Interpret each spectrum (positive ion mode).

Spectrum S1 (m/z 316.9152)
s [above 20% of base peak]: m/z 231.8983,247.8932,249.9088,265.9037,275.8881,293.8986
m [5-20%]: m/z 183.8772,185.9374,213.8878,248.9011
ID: Reads as inorganic or metal-containing ion. Eluted at 11.9 min.

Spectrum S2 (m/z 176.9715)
s [above 20% of base peak]: m/z 98.9841,158.9607 [CH5O5P2+],176.9713 [CH7O6P2+ precursor]
m [5-20%]: m/z 50.9995,64.9787,78.9943,97.0049 [CH6O3P+]
w [below 5%]: m/z 66.9943,95.9970,116.9947
ID: [M+H]+ of CH6O6P2; best candidate, uncertain: Medronic acid, O=P(O)(O)CP(=O)(O)O. Likely class: Organic phosphonic acids and derivatives. Eluted at 11.9 min.
Ranked candidates for CH6O6P2 [M+H]+: Medronic acid, O=P(O)(O)CP(=O)(O)O, p=0.65; other, p=0.35

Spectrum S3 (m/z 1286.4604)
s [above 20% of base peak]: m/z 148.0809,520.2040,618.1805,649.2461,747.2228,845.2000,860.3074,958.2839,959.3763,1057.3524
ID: Unassigned. Eluted at 12.1 min.

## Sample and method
Source: Escherichia coli
Instrument: Orbitrap Fusion Lumos
Preparation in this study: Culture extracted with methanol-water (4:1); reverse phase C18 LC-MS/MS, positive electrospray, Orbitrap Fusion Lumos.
Strain: BL21(DE3)
Method: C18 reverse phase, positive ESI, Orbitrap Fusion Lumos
Bile acid set: conjugated (TG)
Material: bacterial culture
Extract: methanol-water (4:1)
Treatment: taurocholic acid and glycocholic acid
Genotype: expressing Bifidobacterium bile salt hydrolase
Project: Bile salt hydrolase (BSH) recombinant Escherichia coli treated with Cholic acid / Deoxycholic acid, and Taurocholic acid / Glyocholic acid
